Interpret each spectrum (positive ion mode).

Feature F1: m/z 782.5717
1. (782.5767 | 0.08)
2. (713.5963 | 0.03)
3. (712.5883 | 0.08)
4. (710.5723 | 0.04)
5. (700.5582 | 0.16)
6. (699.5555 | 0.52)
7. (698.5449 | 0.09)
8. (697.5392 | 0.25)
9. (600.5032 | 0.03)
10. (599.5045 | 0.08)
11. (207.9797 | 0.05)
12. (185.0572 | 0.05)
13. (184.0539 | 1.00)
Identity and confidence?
Ion formula probably C44H81NO8P+. This ion alone may not settle the call. Elutes at 6.3 min.

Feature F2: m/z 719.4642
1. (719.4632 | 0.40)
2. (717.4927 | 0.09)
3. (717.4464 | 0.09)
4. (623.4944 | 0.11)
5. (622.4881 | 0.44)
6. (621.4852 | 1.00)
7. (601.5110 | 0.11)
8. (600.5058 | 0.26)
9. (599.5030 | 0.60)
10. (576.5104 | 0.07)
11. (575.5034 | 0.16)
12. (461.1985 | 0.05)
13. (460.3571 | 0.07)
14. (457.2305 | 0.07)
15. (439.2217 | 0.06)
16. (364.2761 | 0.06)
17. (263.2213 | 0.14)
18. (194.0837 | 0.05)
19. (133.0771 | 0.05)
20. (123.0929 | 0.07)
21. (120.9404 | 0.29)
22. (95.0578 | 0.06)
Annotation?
Losses from the precursor: H3PO4 to 621.4852. Ion formula probably C39H69NaO8P+. (p = 0.51). Elutes at 6.4 min.

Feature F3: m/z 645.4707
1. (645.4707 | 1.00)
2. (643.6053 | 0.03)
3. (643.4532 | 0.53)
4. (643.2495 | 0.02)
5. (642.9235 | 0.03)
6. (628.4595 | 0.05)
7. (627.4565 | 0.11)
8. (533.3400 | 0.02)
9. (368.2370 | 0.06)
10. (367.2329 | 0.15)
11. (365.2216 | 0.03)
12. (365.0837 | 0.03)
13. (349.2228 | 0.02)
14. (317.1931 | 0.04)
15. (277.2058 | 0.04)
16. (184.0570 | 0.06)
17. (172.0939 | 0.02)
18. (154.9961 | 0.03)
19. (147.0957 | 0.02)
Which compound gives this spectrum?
Losses from the precursor: H2O to 627.4565. Ion C37H66NaO7+, likely [M+Na]+ of C37H66O7; structure open. Elutes at 6.5 min.

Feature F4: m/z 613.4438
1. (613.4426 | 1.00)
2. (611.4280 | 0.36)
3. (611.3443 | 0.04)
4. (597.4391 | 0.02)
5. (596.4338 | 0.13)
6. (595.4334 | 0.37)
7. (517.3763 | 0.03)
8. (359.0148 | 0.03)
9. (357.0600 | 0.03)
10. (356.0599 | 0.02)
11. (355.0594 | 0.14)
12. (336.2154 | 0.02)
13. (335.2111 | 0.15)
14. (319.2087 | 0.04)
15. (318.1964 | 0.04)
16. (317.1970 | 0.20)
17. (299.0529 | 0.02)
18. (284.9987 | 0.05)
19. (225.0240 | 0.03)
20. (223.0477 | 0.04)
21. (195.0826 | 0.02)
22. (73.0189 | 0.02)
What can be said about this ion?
Losses from the precursor: H2O to 595.4334. Ion formula probably C38H61O6+. This scan alone may not settle the call. Elutes at 6.6 min.

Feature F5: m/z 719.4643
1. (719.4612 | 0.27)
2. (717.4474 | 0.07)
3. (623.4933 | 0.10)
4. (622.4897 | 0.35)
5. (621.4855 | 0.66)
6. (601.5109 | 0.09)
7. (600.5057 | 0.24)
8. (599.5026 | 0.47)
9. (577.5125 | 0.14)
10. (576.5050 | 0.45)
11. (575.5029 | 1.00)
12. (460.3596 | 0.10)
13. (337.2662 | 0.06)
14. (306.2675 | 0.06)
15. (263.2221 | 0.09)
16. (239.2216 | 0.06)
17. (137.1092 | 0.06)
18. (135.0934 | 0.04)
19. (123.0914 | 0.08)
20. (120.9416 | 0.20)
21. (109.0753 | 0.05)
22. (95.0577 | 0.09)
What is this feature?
Losses from the precursor: H3PO4 to 621.4855. Ion C39H69NaO8P+, likely [M+Na]+ of C39H69O8P; structure open. This scan alone may not settle the call. (p = 0.84). Elutes at 6.9 min.

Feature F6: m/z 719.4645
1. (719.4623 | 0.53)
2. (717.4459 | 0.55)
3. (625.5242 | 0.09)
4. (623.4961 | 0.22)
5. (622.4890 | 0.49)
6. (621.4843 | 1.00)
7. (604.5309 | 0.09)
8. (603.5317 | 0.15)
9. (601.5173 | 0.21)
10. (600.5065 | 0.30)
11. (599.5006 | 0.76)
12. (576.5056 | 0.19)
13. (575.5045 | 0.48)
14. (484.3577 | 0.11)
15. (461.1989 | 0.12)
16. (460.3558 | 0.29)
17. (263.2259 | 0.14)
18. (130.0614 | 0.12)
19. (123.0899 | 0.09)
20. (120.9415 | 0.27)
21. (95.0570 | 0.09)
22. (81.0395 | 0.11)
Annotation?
Losses from the precursor: H3PO4 to 621.4843. Ion C39H69NaO8P+, likely [M+Na]+ of C39H69O8P; structure open. (p = 0.88). Elutes at 7.5 min.

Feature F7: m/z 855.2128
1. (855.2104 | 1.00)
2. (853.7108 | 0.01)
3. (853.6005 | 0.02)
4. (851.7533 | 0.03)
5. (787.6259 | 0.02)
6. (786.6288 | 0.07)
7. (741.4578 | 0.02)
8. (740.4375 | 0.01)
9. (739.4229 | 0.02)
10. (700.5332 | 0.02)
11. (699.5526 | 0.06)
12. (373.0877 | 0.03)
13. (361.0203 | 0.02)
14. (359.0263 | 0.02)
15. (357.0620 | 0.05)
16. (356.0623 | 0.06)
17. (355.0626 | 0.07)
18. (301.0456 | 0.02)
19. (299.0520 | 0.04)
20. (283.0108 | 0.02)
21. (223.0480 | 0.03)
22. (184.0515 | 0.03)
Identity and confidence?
Ion formula probably C42H40NaO18+. (p = 0.84). Elutes at 7.7 min.

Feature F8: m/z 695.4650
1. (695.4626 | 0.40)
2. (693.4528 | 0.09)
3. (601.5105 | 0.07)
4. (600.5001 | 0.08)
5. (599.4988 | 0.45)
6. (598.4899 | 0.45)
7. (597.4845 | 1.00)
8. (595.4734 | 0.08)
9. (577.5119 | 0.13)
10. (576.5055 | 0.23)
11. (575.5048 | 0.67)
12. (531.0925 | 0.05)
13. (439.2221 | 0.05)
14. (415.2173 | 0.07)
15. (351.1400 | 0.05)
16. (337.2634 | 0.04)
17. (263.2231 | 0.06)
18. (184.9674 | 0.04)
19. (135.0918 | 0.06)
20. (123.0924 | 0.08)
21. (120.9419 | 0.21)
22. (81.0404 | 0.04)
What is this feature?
Losses from the precursor: H3PO4 to 597.4845. Probably PA 34:2, C37H69O8P, as [M+Na]+. (p = 0.89). Elutes at 7.8 min.

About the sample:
Species named by the depositors: Several mushrooms species
Acquired on: impact HD
Run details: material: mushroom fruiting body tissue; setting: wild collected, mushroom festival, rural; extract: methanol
Study: Mount Pisgah Mushrooms 2019 Samples
Repository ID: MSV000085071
